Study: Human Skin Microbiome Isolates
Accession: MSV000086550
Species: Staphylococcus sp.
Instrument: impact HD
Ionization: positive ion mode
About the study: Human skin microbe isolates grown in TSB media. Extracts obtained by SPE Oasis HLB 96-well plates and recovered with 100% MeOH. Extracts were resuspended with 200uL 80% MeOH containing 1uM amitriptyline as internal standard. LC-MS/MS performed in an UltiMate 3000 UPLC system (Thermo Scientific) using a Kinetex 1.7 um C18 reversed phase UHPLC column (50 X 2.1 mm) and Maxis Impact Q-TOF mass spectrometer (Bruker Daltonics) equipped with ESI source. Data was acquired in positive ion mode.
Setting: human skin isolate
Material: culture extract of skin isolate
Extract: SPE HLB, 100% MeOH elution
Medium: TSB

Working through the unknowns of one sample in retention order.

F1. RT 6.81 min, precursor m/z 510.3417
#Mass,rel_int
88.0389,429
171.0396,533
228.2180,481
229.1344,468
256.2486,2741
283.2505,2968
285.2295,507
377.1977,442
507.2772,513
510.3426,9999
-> Low-mass fragments fit 171.0396 C6H7N2O4+, 88.0389 C3H6NO2+.

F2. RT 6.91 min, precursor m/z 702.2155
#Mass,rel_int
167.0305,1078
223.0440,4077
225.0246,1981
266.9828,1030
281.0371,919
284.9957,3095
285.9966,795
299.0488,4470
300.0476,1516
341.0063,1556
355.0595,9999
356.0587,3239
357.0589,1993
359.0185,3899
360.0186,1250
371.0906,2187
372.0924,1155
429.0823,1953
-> Candidate ion formulas, none certain: C32H36N3O15+ 0.14.

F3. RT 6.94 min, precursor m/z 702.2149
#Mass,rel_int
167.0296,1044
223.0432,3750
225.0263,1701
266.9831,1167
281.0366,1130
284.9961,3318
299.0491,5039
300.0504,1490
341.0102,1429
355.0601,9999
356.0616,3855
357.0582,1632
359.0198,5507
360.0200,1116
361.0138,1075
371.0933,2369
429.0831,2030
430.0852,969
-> Candidate ion formulas, none certain: C32H36N3O15+ 0.14.

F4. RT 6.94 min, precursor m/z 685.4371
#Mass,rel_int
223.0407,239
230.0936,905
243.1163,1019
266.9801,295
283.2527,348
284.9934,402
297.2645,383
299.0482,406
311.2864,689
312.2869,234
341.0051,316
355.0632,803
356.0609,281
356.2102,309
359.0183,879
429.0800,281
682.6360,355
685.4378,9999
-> The ion is C42H63NaO4P+. This ion alone may not settle the call.

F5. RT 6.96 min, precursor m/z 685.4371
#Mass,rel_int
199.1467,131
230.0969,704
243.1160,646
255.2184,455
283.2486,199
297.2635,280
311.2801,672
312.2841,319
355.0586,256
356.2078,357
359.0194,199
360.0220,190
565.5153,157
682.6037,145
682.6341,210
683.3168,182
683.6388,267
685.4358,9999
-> The ion is C42H63NaO4P+. This ion alone may not settle the call.

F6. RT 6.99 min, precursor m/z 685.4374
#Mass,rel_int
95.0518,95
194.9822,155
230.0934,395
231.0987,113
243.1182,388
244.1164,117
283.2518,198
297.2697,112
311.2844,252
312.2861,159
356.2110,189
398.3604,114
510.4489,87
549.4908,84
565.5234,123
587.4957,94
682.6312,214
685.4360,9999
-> The ion is C42H63NaO4P+. This ion alone may not settle the call.

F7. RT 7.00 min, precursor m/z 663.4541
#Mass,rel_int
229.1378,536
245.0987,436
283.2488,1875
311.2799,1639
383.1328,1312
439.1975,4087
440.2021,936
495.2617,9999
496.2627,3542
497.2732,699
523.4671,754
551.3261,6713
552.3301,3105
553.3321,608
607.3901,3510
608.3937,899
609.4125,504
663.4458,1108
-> The ion is C42H64O4P+. This scan alone may not settle the call.

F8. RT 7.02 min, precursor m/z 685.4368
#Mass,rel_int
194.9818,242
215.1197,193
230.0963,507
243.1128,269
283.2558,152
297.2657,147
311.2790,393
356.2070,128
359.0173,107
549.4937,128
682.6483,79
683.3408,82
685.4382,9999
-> The ion is C42H63NaO4P+. This ion alone may not settle the call.

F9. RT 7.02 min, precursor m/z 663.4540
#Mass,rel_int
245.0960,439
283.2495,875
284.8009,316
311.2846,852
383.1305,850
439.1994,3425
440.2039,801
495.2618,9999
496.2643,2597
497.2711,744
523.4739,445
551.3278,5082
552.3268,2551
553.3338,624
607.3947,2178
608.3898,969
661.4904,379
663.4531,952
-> The ion is C42H64O4P+. This scan alone may not settle the call.

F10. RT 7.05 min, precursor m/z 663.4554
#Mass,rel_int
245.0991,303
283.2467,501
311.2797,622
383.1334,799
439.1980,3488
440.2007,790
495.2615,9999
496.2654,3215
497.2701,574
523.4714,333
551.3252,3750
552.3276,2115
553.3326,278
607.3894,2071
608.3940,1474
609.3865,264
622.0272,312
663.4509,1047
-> The ion is C42H64O4P+. This scan alone may not settle the call.

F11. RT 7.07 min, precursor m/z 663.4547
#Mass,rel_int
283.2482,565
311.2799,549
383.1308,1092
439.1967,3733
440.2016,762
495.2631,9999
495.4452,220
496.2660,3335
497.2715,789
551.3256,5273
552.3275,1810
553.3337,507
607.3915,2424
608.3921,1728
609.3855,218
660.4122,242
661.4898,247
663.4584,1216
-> The ion is C42H64O4P+. This scan alone may not settle the call.

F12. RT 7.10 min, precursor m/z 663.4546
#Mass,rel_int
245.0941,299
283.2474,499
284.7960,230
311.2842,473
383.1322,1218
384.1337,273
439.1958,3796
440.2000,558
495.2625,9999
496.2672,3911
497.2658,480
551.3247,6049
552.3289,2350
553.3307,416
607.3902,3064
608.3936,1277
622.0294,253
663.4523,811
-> The ion is C42H64O4P+. This scan alone may not settle the call.

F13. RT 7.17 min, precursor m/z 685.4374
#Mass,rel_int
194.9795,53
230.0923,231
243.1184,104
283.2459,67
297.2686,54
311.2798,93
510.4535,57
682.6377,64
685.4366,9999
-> Best ion formula, uncertain: C37H67O7P2+. This scan alone may not settle the call.

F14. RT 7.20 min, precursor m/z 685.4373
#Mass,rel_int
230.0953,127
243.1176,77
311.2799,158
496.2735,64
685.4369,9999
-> Best ion formula, uncertain: C37H67O7P2+. This scan alone may not settle the call.

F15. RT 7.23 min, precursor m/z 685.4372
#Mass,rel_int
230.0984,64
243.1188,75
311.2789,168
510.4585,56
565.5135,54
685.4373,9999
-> Best ion formula, uncertain: C37H67O7P2+. This scan alone may not settle the call.

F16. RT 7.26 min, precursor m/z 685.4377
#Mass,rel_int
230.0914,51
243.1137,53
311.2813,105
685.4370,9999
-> Best ion formula, uncertain: C37H67O7P2+. This scan alone may not settle the call.

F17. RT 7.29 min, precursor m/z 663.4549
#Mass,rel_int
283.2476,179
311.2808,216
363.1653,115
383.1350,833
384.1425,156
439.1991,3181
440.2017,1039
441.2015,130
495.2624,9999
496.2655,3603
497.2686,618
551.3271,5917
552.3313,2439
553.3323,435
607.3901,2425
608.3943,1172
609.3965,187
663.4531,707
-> The ion is C42H64O4P+. This scan alone may not settle the call.

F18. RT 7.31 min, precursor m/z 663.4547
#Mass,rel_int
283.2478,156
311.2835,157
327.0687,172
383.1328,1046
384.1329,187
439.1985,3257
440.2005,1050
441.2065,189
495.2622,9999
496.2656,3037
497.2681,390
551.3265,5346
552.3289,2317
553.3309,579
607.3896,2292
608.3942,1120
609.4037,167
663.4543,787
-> The ion is C42H64O4P+. This scan alone may not settle the call.

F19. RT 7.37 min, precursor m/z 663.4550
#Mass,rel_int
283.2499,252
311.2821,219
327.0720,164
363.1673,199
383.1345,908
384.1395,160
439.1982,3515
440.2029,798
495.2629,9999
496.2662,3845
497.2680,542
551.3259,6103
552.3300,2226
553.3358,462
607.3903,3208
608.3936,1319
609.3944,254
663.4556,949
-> The ion is C42H64O4P+. This scan alone may not settle the call.

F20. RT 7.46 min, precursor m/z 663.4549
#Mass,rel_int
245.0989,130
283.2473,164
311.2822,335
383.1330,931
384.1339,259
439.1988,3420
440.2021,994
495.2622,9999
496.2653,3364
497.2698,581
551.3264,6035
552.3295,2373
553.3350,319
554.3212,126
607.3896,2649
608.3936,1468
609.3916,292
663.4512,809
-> The ion is C42H64O4P+. This scan alone may not settle the call.

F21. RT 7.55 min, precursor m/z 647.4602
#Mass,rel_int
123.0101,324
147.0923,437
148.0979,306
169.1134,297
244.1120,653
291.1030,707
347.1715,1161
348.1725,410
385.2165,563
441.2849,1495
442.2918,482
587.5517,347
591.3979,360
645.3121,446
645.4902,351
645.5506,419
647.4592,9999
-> The ion is C42H64O3P+. This scan alone may not settle the call.

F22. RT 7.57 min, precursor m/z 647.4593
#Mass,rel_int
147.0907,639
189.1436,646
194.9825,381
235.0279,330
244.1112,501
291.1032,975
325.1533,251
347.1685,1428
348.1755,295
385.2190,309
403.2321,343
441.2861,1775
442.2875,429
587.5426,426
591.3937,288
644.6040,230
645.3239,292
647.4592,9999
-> The ion is C42H64O3P+. This scan alone may not settle the call.

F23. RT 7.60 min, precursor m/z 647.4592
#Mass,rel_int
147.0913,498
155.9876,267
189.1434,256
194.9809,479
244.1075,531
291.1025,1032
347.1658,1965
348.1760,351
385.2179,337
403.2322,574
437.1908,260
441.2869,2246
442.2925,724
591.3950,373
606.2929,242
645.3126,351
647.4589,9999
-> The ion is C42H64O3P+. This scan alone may not settle the call.

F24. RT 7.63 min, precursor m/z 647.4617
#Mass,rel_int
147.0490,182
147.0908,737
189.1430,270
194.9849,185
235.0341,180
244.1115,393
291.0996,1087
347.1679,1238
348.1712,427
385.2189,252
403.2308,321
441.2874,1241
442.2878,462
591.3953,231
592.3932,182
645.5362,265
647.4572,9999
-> The ion is C42H64O3P+. This scan alone may not settle the call.

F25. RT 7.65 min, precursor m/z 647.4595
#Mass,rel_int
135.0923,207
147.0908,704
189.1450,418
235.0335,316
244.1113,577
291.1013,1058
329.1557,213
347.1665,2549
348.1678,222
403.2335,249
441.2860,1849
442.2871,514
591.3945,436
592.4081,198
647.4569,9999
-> The ion is C42H64O3P+. This scan alone may not settle the call.
